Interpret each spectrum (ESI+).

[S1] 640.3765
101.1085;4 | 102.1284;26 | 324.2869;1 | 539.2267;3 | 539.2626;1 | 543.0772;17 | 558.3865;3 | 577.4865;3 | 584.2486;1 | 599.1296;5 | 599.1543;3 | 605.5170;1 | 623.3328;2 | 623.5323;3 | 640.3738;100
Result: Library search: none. No formula scored well. Fragments with one fitting formula: 102.1284 C6H16N+, 101.1085 C5H13N2+. RT 2.9 min.

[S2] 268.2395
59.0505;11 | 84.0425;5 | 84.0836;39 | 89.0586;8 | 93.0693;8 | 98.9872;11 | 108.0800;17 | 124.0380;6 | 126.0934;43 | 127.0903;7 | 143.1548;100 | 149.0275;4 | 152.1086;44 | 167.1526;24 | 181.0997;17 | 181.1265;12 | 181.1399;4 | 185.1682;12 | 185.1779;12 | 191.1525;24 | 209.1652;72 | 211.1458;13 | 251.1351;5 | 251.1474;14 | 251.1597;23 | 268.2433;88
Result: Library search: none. No formula scored well. Fragments with one fitting formula: 143.1548 C8H19N2+, 93.0693 C7H9+. RT 2.9 min.

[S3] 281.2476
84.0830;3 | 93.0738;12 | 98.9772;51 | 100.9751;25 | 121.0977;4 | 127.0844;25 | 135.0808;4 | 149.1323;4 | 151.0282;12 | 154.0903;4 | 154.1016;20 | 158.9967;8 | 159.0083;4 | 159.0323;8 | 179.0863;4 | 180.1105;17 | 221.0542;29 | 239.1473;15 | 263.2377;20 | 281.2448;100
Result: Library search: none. No formula scored well. Precursor loses H2O to 263.2377. Fragments with one fitting formula: 149.1323 C11H17+. RT 2.9 min.

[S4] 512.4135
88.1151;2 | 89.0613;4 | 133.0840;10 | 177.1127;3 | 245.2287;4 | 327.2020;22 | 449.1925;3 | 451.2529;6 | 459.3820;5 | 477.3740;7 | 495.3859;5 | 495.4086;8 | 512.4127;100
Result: Tentative composition C26H58NO8+. A better scan would help confirm this. RT 2.8 min.

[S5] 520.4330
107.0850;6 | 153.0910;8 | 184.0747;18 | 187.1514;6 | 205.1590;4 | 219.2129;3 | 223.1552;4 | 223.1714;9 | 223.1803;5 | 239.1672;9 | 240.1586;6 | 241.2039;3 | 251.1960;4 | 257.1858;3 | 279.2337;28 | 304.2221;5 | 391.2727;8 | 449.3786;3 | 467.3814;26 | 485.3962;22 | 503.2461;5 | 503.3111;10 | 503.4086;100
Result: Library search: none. No formula scored well. Precursor loses NH3 to 503.4086, H2O + NH3 to 485.3962. RT 2.8 min.

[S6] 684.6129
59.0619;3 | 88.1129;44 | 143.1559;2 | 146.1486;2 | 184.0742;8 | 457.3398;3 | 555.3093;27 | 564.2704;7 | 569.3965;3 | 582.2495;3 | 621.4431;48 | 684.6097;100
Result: Tentative composition C41H82NO6+. A better scan would help confirm this. RT 2.9 min.

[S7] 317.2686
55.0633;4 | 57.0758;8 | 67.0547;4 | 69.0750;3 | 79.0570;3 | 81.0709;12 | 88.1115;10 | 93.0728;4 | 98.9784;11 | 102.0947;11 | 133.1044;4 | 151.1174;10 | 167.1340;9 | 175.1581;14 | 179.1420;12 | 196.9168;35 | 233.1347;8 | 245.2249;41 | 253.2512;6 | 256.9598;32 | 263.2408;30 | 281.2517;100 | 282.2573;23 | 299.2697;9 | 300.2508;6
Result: Likely formula C18H36O4 ([M+H]+, ion C18H37O4+). RT 2.8 min.

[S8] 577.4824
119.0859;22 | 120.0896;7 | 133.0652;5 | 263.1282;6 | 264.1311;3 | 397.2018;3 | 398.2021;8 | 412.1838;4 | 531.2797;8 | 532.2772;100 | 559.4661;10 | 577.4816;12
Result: Tentative composition C36H65O5+. A better scan would help confirm this. Much of the strong signal is not assigned to this ion. RT 2.9 min.

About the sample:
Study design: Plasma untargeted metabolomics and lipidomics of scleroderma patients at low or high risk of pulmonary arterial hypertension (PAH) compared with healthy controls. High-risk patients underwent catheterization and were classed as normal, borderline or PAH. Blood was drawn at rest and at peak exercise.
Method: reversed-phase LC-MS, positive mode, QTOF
Run type: pooled QC
Title: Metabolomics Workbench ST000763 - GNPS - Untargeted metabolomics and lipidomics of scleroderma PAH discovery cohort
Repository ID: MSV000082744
